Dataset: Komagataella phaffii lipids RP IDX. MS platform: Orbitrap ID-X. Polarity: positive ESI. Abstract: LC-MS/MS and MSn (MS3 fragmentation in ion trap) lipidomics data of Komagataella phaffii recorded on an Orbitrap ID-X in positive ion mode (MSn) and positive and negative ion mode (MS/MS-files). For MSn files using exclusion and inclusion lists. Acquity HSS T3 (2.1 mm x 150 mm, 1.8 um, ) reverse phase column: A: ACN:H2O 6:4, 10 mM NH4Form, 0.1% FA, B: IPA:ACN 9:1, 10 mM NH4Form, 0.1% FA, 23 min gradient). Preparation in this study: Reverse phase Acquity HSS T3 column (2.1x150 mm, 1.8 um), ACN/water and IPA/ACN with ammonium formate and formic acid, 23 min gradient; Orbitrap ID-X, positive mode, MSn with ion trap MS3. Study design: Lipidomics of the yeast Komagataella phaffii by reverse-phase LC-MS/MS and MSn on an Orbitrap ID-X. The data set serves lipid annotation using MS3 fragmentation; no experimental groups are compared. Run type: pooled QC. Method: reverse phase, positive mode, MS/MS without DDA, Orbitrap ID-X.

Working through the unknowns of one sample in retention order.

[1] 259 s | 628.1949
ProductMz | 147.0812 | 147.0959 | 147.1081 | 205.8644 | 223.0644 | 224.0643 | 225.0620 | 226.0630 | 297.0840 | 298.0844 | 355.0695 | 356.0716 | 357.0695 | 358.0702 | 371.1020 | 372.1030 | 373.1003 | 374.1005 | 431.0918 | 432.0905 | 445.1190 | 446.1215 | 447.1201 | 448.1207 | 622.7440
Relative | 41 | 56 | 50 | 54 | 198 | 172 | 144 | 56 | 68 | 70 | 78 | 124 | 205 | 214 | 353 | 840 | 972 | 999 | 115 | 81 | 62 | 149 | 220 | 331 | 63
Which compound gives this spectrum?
Reads as siloxane background ion. This scan alone may not settle the call. Confidence 0.93.

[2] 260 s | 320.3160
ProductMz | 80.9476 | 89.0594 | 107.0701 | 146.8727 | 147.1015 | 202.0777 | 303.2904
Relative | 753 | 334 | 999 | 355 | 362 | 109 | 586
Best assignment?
The ion is C18H42NO3+. This scan alone may not settle the call.

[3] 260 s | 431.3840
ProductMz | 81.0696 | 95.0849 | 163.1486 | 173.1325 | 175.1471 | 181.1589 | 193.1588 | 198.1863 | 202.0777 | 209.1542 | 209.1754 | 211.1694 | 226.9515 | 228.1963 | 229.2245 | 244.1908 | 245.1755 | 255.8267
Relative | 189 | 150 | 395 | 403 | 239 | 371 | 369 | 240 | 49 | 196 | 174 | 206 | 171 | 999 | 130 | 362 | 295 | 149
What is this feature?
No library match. No formula scored well. By mass alone: 173.1325 C13H17+, 95.0849 C7H11+, 81.0696 C6H9+.

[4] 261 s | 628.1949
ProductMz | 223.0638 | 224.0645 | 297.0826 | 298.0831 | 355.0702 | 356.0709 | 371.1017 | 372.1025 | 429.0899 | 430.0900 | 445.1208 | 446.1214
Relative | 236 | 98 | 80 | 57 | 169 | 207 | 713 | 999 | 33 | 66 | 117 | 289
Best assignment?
Reads as siloxane background ion. This scan alone may not settle the call. Confidence 0.93.

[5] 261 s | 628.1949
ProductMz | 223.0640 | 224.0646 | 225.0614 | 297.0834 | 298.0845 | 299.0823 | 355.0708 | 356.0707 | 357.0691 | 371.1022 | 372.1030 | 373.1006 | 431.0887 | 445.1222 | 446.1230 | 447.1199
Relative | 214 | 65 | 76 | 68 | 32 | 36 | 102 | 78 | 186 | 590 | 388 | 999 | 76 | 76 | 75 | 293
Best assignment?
Reads as siloxane background ion. This scan alone may not settle the call. Confidence 0.93.

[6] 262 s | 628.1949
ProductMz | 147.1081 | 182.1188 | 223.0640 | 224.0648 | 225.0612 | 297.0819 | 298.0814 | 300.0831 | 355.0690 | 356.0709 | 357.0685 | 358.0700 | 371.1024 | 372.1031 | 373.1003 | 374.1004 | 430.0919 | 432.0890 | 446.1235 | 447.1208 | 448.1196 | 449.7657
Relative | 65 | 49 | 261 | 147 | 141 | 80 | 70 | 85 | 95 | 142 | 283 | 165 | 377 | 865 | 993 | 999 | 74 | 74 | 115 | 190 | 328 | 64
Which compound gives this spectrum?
Reads as siloxane background ion. This scan alone may not settle the call. Confidence 0.93.

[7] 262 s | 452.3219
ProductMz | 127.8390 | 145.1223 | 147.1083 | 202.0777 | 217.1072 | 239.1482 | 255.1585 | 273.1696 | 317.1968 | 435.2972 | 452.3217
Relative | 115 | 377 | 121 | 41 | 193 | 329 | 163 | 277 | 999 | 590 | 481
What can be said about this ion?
Tentative composition C22H46NO8+.

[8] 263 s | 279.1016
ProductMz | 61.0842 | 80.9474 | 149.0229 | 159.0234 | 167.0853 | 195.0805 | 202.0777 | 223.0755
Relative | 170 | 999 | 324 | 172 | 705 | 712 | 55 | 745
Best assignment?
Tentative composition C18H15O3+. Confidence 0.57.
Peak formulas, by exact mass: 149.0229 C8H5O3+; 167.0853 C13H11+; 195.0805 C14H11O+; 223.0755 C15H11O2+

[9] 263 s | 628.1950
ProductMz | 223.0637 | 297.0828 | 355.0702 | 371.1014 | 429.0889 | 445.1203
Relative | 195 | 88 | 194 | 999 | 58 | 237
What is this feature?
Reads as siloxane background ion. Confidence 0.95.

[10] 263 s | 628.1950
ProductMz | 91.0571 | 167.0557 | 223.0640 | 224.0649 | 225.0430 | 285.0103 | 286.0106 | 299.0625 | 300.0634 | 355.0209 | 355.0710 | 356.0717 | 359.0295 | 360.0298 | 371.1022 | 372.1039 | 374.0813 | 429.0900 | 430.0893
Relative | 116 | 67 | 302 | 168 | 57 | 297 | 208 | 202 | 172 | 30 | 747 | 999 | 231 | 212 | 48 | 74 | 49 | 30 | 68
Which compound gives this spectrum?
Reads as siloxane background ion. Confidence 0.95.

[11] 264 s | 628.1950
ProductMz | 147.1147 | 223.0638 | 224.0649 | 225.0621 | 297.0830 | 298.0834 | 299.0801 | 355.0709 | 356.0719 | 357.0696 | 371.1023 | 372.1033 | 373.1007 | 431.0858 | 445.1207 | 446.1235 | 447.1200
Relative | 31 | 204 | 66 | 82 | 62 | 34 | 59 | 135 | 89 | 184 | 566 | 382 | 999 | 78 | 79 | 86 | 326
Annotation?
Reads as siloxane background ion. This scan alone may not settle the call. Confidence 0.93.

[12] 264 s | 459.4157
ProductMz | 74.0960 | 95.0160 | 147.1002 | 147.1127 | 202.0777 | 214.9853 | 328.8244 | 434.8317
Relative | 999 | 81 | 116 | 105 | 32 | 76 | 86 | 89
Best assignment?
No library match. Formula candidates: C26H55N2O4+ 0.14. By mass alone: 147.1127 C6H15N2O2+, 74.0960 C4H12N+.

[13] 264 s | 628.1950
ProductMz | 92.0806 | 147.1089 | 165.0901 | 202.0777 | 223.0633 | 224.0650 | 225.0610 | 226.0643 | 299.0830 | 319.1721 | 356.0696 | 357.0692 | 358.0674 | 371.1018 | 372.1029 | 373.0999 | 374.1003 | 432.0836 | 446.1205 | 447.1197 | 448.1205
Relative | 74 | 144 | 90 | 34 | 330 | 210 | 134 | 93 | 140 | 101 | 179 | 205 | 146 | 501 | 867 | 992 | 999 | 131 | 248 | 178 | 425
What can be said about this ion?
Reads as siloxane background ion. This scan alone may not settle the call. Confidence 0.93.

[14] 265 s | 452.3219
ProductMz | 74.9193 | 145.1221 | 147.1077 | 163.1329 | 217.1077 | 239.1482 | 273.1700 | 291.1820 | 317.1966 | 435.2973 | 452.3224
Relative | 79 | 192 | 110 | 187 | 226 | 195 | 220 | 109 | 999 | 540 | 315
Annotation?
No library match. No formula scored well. By mass alone: 163.1329 C8H19O3+, 145.1221 C8H17O2+.

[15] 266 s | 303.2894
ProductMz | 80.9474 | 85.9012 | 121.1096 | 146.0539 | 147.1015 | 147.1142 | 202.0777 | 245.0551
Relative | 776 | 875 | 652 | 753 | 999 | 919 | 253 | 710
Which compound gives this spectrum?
The ion is C18H39O3+. This scan alone may not settle the call. Some main peaks are unassigned, so the spectrum may be mixed.

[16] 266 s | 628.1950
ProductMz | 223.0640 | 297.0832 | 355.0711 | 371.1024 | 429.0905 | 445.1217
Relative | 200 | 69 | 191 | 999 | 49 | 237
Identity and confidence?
Reads as siloxane background ion. Confidence 0.95.
